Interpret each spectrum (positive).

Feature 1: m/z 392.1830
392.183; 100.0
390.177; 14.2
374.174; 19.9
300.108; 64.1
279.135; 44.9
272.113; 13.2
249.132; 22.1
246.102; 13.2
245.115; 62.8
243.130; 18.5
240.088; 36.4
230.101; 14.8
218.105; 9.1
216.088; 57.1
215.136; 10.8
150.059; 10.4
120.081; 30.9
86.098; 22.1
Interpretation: By mass alone: 120.081 C8H10N+. Commonly read as 120.081 (phenylalanine immonium), though other structures fit. Retention time: 2.3 min.

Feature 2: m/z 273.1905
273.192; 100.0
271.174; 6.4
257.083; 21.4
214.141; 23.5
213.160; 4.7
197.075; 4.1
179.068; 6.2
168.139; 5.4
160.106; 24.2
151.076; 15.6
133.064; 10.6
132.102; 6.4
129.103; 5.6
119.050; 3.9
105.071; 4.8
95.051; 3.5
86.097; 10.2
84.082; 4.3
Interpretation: Best ion formula, uncertain: C12H25N4O3+. A better scan would help confirm this. Retention time: 2.2 min.

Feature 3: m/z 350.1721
348.198; 29.0
348.106; 24.6
341.142; 93.1
333.102; 38.5
245.100; 69.6 <C9H15N3O5+•>
235.106; 45.2
219.079; 69.6 <C8H15N2O3S+>
217.105; 28.7
207.112; 78.9 <C11H15N2O2+>
191.084; 100.0
170.059; 56.0 <C3H12N3O3S+>
159.091; 44.1 <C10H11N2+>
143.082; 69.3 <C6H11N2O2+>
136.078; 29.0
120.081; 93.1 <C8H10N+>
116.071; 48.7 <C5H10NO2+>
104.053; 27.5 <C4H10NS+>
86.098; 72.2
Interpretation: Likely formula C14H27N3O5S ([M+H]+, ion C14H28N3O5S+). A better scan would help confirm this. Retention time: 2.3 min.

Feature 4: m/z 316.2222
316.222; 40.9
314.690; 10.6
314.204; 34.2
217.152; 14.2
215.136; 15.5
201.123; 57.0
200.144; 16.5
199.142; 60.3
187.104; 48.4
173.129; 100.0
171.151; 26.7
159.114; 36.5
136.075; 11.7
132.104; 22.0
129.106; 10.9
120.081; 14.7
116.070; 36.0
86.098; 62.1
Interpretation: Best ion formula, uncertain: C15H30N3O4+. A better scan would help confirm this. Retention time: 2.1 min.

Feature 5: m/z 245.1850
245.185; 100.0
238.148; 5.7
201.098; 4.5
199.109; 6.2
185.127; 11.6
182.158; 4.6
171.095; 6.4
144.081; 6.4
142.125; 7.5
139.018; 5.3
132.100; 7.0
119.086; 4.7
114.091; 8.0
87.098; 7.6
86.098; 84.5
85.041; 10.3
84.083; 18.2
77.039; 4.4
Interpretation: Likely formula C12H24N2O3 ([M+H]+, ion C12H25N2O3+). Much of the strong signal is not assigned to this ion. Retention time: 2.1 min.

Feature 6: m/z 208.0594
208.059; 30.8 <precursor>
203.786; 4.3
190.087; 3.6
190.052; 28.7
163.054; 5.1
162.054; 100.0 <C9H8NO2+>
148.040; 4.1 <C8H6NO2+>
147.117; 3.8
147.054; 3.2
144.045; 3.9
126.132; 3.6
120.934; 3.8
120.046; 3.2
86.097; 5.4
Interpretation: Best ion formula, uncertain: C10H10NO4+. A better scan would help confirm this. Retention time: 2.0 min.

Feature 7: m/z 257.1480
257.152; 24.5 <precursor>
240.122; 5.1 <C12H18NO4+>
236.136; 3.2
224.141; 3.3
220.137; 4.6
211.151; 5.6
211.103; 4.0
197.127; 4.7
192.046; 4.4
167.119; 5.6
140.071; 100.0 <C7H10NO2+>
116.071; 7.0 <C5H10NO2+>
113.081; 5.8
112.076; 41.6 <C6H10NO+>
102.092; 3.2
98.071; 3.9
87.100; 3.3
86.100; 9.2
Interpretation: Ion formula C12H21N2O4+; adduct and structure open. A better scan would help confirm this. Retention time: 2.1 min.

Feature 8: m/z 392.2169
392.215; 100.0 <precursor>
390.191; 5.7
390.152; 5.4
279.135; 9.1 <C17H17N3O+•>
278.157; 9.9
277.154; 41.8 <C15H21N2O3+>
261.129; 4.5
260.129; 21.1 <C15H18NO3+>
249.158; 15.9
244.127; 6.0
232.133; 7.7 <C14H18NO2+>
150.059; 4.2
147.043; 4.4
136.076; 44.7 <C8H10NO+>
129.102; 4.3 <C6H13N2O+>
120.084; 5.6
116.071; 16.5 <C5H10NO2+>
114.092; 4.3 <C6H12NO+>
Interpretation: Tentatively Leu-Tyr-Pro, CC(C)CC(N)C(=O)NC(Cc1ccc(O)cc1)C(=O)N1CCCC1C(=O)O or a related isomer (C20H29N3O5, [M+H]+). Retention time: 2.0 min.
Chance of each structure for C20H29N3O5 [M+H]+: Leu-Tyr-Pro, CC(C)CC(N)C(=O)NC(Cc1ccc(O)cc1)C(=O)N1CCCC1C(=O)O (0.08); Ile-Tyr-Pro, CCC(C)C(N)C(=O)NC(Cc1ccc(O)cc1)C(=O)N1CCCC1C(=O)O (0.05); Tyr-Ile-Pro, CCC(C)C(NC(=O)C(N)Cc1ccc(O)cc1)C(=O)N1CCCC1C(=O)O (0.04); Tyr-Leu-Pro, CC(C)CC(NC(=O)C(N)Cc1ccc(O)cc1)C(=O)N1CCCC1C(=O)O (0.04); NCCCCCC(=O)NC(Cc1ccc(O)cc1)C(=O)N1CCCC1C(=O)O (in silico) (0.03); not listed (0.76)

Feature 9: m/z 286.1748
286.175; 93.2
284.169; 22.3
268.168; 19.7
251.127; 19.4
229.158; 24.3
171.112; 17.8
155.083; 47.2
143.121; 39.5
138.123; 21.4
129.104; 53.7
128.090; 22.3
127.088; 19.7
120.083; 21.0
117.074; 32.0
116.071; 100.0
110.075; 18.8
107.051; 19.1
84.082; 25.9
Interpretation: Ion formula C13H24N3O4+; adduct and structure open. Much of the strong signal is not assigned to this ion. Retention time: 2.0 min.

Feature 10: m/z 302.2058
302.203; 36.2
285.175; 6.5
244.166; 7.1 <C11H22N3O3+>
239.139; 5.7 <C12H19N2O3+>
231.170; 11.5 <C11H23N2O3+>
189.123; 13.3 <C8H17N2O3+>
185.129; 38.2
172.114; 18.2
171.113; 100.0 <C8H15N2O2+>
157.128; 7.9
144.122; 10.5
144.098; 5.5
143.117; 78.6 <C7H15N2O+>
132.104; 32.4
116.068; 5.9
87.103; 8.9
86.097; 32.0
84.080; 6.3 <C5H10N+>
Interpretation: Likely formula C14H27N3O4 ([M+H]+, ion C14H28N3O4+). A better scan would help confirm this. Retention time: 2.1 min.
Chance of each structure for C14H27N3O4 [M+H]+: Ala-Leu-Val, CC(C)CC(NC(=O)C(C)N)C(=O)NC(C(=O)O)C(C)C (0.16); Ala-Ile-Val, CCC(C)C(NC(=O)C(C)N)C(=O)NC(C(=O)O)C(C)C (0.08); Ala-Val-Leu, CC(C)CC(NC(=O)C(NC(=O)C(C)N)C(C)C)C(=O)O (0.03); not listed (0.73)

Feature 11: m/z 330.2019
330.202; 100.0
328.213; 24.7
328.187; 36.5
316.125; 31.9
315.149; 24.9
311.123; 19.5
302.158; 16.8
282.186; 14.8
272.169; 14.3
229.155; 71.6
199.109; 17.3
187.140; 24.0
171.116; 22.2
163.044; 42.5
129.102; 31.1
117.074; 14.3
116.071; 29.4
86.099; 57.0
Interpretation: Best ion formula, uncertain: C15H28N3O5+. A better scan would help confirm this. Retention time: 2.0 min.

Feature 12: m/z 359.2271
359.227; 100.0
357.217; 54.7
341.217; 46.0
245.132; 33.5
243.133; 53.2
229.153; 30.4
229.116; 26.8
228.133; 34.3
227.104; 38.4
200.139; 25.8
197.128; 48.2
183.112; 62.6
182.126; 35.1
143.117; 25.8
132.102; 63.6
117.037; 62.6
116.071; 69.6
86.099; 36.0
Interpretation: Ion formula C16H31N4O5+; adduct and structure open. A better scan would help confirm this. Retention time: 2.1 min.

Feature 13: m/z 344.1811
344.177; 43.7 <precursor>
342.201; 30.4
328.187; 21.9
326.172; 59.4 <C15H24N3O5+>
324.192; 26.5
250.142; 22.7
228.133; 100.0 <C10H18N3O3+>
225.122; 44.7 <C11H17N2O3+>
215.138; 58.8 <C10H19N2O3+>
214.117; 35.1 <C9H16N3O3+>
209.093; 33.6
200.138; 80.3
186.124; 38.2 <C8H16N3O2+>
183.148; 29.2 <C10H19N2O+>
181.096; 32.9
116.071; 22.2 <C5H10NO2+>
114.056; 42.3
86.098; 39.8
Interpretation: Best ion formula, uncertain: C15H26N3O6+. Retention time: 2.0 min.

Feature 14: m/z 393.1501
393.150; 100.0 <precursor>
391.193; 8.9
375.197; 7.0
300.108; 52.4 <C14H14N5O3+>
279.134; 28.5
251.145; 7.4
246.099; 10.3 <C11H12N5O2+>
245.112; 17.2 <C10H17N2O5+>
241.091; 7.3
240.088; 29.8 <C12H10N5O+>
230.103; 13.6
225.066; 7.1 <C13H9N2O2+>
217.092; 18.8
216.087; 67.3
166.061; 22.6 <C7H8N3O2+>
164.045; 7.3 <C7H6N3O2+>
120.081; 18.8 <C8H10N+>
86.099; 16.3
Interpretation: Best ion formula, uncertain: C16H21N6O6+. A better scan would help confirm this. Retention time: 2.3 min.
Chance of each structure for C16H20N6O6 [M+H]+: COC(=O)NC(C(=O)OC)C(O)Cc1c(C)nc2n(C)c3nc[nH]c3c(=O)n12 (0.24); not listed (0.76)

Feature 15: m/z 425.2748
425.276; 83.3 <precursor>
407.229; 7.3
326.206; 10.8 <C16H28N3O4+>
314.210; 6.4
314.166; 4.3
308.158; 5.8
217.117; 8.5 <C9H17N2O4+>
215.139; 8.2 <C10H19N2O3+>
214.126; 9.9
213.159; 7.5 <C11H21N2O2+>
213.123; 100.0 <C10H17N2O3+>
212.111; 4.0
211.142; 4.4
211.106; 14.3
195.149; 5.1 <C11H19N2O+>
167.154; 5.3 <C10H19N2+>
116.072; 17.4
86.097; 5.4 <C5H12N+>
Interpretation: Best ion formula, uncertain: C21H37N4O5+. Retention time: 2.1 min.
Chance of each structure for C21H36N4O5 [M+H]+: CC(C)CC(N)C(=O)NC(C(=O)N1CCCC1C(=O)N1CCCC1C(=O)O)C(C)C (0.10); CCC(C)C(N)C(=O)NC(C(=O)N1CCCC1C(=O)N1CCCC1C(=O)O)C(C)C (in silico) (0.03); not listed (0.87)

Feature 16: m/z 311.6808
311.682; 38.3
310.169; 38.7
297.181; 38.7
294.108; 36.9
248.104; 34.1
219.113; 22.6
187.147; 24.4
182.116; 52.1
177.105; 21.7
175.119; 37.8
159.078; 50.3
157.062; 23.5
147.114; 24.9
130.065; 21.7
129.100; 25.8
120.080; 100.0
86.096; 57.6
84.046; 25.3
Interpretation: By mass alone: 86.096 C5H12N+. Commonly read as 86.096 (leucine or isoleucine immonium), though other structures fit. Retention time: 2.3 min.

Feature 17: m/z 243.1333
243.133; 56.1 <precursor>
226.075; 5.9
225.122; 31.0
223.877; 5.6
207.102; 5.2
198.126; 10.2
197.128; 100.0 <C10H17N2O2+>
172.045; 7.4
169.135; 7.4
149.074; 6.4
143.076; 7.0
133.035; 5.5
129.102; 10.0 <C6H13N2O+>
127.054; 6.4 <C10H7+>
126.055; 87.9 <C6H8NO2+>
99.065; 5.1
98.061; 70.1 <C5H8NO+>
86.100; 28.0
Interpretation: Likely formula C11H18N2O4 ([M+H]+, ion C11H19N2O4+). A better scan would help confirm this. Retention time: 2.0 min.

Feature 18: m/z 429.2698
429.269; 100.0 <precursor>
427.259; 9.4
427.211; 4.6
412.237; 4.2
314.204; 8.5
314.171; 7.6 <C14H24N3O5+>
286.210; 7.0
269.183; 8.1 <C9H25N4O5+>
229.154; 4.7 <C11H21N2O3+>
227.100; 5.6
217.118; 33.5 <C9H17N2O4+>
215.140; 11.6 <C10H19N2O3+>
213.159; 15.9 <C11H21N2O2+>
199.109; 5.8
195.149; 18.9 <C11H19N2O+>
167.153; 4.8 <C10H19N2+>
116.071; 14.9 <C5H10NO2+>
86.099; 13.2
Interpretation: Likely formula C20H36N4O6 ([M+H]+, ion C20H37N4O6+). Retention time: 2.2 min.

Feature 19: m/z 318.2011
318.201; 22.3 <precursor>
316.210; 6.4
231.169; 4.9
201.123; 9.5 <C9H17N2O3+>
188.109; 9.3
187.107; 100.0 <C8H15N2O3+>
173.127; 10.0 <C8H17N2O2+>
160.115; 9.1
159.112; 86.3 <C7H15N2O2+>
132.102; 10.6 <C6H14NO2+>
114.092; 3.2
86.098; 6.6
Interpretation: Likely formula C14H27N3O5 ([M+H]+, ion C14H28N3O5+). Likely class: Carboxylic acids and derivatives. Retention time: 2.2 min.
Chance of each structure for C14H27N3O5 [M+H]+: Ser-Val-Leu, CC(C)CC(NC(=O)C(NC(=O)C(N)CO)C(C)C)C(=O)O (0.25); Ser-Val-Ile, CCC(C)C(NC(=O)C(NC(=O)C(N)CO)C(C)C)C(=O)O (0.12); not listed (0.63)

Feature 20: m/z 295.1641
295.165; 39.3 <precursor>
278.103; 5.3
248.135; 7.2
232.098; 4.9 <C13H14NO3+>
186.123; 4.1
167.090; 4.0
166.085; 36.9 <C9H12NO2+>
150.076; 11.4 <C5H12NO4+>
137.080; 6.0
136.076; 100.0 <C8H10NO+>
132.102; 4.1 <C6H14NO2+>
130.048; 4.1
129.104; 11.7
120.081; 28.7 <C8H10N+>
119.050; 9.2 <C8H7O+>
107.050; 4.3
86.098; 9.9
84.046; 14.0
Interpretation: Tentatively H-Tyr-Leu-OH, CC(C)CC(NC(=O)C(N)Cc1ccc(O)cc1)C(=O)O or a related isomer (C15H22N2O4, [M+H]+). Likely class: Carboxylic acids and derivatives. A better scan would help confirm this. Retention time: 2.0 min.
Chance of each structure for C15H22N2O4 [M+H]+: H-Tyr-Leu-OH, CC(C)CC(NC(=O)C(N)Cc1ccc(O)cc1)C(=O)O (0.07); H-Tyr-Ile-OH, CCC(C)C(NC(=O)C(N)Cc1ccc(O)cc1)C(=O)O (0.03); not listed (0.90)

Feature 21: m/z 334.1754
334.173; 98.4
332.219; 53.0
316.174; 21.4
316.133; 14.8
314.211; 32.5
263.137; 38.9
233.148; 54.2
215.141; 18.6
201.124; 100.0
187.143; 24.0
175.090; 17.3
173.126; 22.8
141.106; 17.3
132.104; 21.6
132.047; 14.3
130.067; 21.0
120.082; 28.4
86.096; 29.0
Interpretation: By mass alone: 86.096 C5H12N+. Commonly read as 86.096 (leucine or isoleucine immonium), though other structures fit. Retention time: 2.3 min.

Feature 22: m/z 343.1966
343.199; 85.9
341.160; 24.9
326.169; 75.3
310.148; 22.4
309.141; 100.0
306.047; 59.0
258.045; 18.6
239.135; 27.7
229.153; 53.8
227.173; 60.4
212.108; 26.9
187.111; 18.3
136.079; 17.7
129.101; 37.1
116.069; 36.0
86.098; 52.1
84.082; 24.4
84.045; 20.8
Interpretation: Mass differences fit NH3 to 326.169. By mass alone: 84.045 C4H6NO+. Commonly read as 84.045 (glutamate or glutamine fragment), though other structures fit. Retention time: 2.3 min.

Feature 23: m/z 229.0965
229.096; 100.0 <precursor>
211.089; 1.7
188.069; 3.1 <C11H10NO2+>
184.095; 7.3
183.091; 48.8 <C12H11N2+>
182.084; 2.2
170.059; 1.5
146.061; 1.5
144.088; 1.9
129.101; 1.7
115.055; 2.8 <C9H7+>
Interpretation: Tentatively CC1=NC(C(=O)O)Cc2c1[nH]c1ccccc21 (C13H12N2O2, [M+H]+). A better scan would help confirm this. Retention time: 2.2 min.
Chance of each structure for C13H12N2O2 [M+H]+: CC1=NC(C(=O)O)Cc2c1[nH]c1ccccc21 (0.56); not listed (0.44)

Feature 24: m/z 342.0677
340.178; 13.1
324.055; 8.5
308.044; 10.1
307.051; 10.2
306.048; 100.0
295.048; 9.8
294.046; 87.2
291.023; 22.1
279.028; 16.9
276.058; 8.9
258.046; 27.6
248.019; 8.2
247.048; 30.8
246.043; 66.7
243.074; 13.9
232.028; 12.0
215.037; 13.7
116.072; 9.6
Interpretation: Mass differences fit 2 H2O to 306.048. Retention time: 2.2 min.

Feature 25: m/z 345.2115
343.198; 27.3
326.168; 26.0
250.141; 39.0
228.133; 25.7
215.138; 100.0 <C10H19N2O3+>
214.118; 62.2 <C9H16N3O3+>
209.091; 20.7
203.080; 21.3
201.107; 18.4
200.141; 34.3
186.124; 90.0 <C8H16N3O2+>
181.096; 23.2
179.069; 15.4 <C8H9N3O2+•>
169.100; 31.2
141.103; 22.3 <C7H13N2O+>
137.060; 31.1 <C8H9O2+>
118.089; 25.3
86.098; 22.6
Interpretation: Likely formula C15H28N4O5 ([M+H]+, ion C15H29N4O5+). A better scan would help confirm this. Retention time: 2.1 min.
Chance of each structure for C15H28N4O5 [M+H]+: Asn-Val-Ile, CCC(C)C(NC(=O)C(NC(=O)C(N)CC(N)=O)C(C)C)C(=O)O (0.06); Val-Asn-Leu, CC(C)CC(NC(=O)C(CC(N)=O)NC(=O)C(N)C(C)C)C(=O)O (0.04); Asn-Val-Leu, CC(C)CC(NC(=O)C(NC(=O)C(N)CC(N)=O)C(C)C)C(=O)O (0.03); not listed (0.87)

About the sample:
Organism or sample type: Mus musculus
Mass spectrometer: maXis
Strain: FVB
Treatment: high-fat diet
Time: 5 months
Extract: ethanol-water (9:1)
Health: NASH driven HCC, TGFbRflox/flox
Material: feces
Method: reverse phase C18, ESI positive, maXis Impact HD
Antibiotics: none
Study: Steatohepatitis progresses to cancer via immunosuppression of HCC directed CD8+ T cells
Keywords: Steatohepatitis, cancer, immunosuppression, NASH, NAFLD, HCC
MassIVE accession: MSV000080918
